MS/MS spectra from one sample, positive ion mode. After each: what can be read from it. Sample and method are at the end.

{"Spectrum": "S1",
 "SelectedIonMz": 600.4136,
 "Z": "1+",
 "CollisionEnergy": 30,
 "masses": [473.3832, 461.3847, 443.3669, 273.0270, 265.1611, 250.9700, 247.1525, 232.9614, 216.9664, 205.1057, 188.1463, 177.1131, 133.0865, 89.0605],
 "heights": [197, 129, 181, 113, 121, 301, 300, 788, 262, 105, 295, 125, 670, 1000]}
Small ions: 133.0865 C6H13O3+, 89.0605 C4H9O2+. Often a marker: 133.0865 (polyethylene glycol unit), 89.0605 (polyethylene glycol unit); isomers are possible. Observed at 17.3 min.

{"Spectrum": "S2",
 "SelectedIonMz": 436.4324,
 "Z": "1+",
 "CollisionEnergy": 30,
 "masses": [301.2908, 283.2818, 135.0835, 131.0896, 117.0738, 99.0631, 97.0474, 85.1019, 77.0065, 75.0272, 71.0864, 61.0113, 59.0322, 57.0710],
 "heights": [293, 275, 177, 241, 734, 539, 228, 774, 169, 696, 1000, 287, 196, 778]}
Small ions: 85.1019 C6H13+. Observed at 17.3 min.

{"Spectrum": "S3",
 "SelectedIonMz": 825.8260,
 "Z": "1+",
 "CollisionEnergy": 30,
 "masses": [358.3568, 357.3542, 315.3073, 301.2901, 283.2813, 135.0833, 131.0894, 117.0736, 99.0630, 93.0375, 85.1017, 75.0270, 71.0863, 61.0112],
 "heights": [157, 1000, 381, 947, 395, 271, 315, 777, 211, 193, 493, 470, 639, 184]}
Small ions: 85.1017 C6H13+, 71.0863 C5H11+. Observed at 17.3 min.

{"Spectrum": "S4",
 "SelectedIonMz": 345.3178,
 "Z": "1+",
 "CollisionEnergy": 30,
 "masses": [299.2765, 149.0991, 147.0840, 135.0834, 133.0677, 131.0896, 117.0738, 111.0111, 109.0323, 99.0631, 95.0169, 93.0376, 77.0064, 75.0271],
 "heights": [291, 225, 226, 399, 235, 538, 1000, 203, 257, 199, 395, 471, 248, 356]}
Ion formula probably C20H42NO3+. The selected precursor is its M+1 isotope peak. Observed at 17.3 min.

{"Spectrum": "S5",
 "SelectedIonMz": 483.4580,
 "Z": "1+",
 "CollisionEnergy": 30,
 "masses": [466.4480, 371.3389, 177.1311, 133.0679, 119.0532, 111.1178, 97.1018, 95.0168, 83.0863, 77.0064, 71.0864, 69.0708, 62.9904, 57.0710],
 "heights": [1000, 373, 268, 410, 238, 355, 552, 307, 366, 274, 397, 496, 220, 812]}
Small ions: 111.1178 C8H15+, 97.1018 C7H13+, 83.0863 C6H11+. Observed at 17.3 min.

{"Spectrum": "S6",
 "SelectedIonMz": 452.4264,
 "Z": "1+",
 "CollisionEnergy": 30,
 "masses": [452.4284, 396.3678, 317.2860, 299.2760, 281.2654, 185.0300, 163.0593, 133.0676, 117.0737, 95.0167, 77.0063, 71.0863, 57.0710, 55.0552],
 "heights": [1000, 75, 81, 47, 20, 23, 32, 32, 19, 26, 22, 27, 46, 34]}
Small ions: 71.0863 C5H11+. Observed at 17.3 min.

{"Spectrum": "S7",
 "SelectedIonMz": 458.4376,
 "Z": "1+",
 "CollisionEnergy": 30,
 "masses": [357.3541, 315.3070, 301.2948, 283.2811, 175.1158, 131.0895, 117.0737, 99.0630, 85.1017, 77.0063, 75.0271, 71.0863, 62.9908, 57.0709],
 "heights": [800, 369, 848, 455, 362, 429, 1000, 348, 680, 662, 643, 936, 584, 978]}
Small ions: 85.1017 C6H13+, 71.0863 C5H11+. Observed at 17.3 min.

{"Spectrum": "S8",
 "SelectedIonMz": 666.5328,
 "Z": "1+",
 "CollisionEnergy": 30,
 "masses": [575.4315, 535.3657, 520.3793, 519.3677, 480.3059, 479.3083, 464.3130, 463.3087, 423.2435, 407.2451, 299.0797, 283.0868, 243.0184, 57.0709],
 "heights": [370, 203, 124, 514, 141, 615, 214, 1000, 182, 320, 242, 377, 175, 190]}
Unassigned. Observed at 17.3 min.

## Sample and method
Organism or sample type: Homo sapiens
Acquired on: Agilent 6545 QTOF
Extract: 80% methanol
Strain: MDA-MB-231
Genotype: control (empty vector)
Material: breast cancer cells
This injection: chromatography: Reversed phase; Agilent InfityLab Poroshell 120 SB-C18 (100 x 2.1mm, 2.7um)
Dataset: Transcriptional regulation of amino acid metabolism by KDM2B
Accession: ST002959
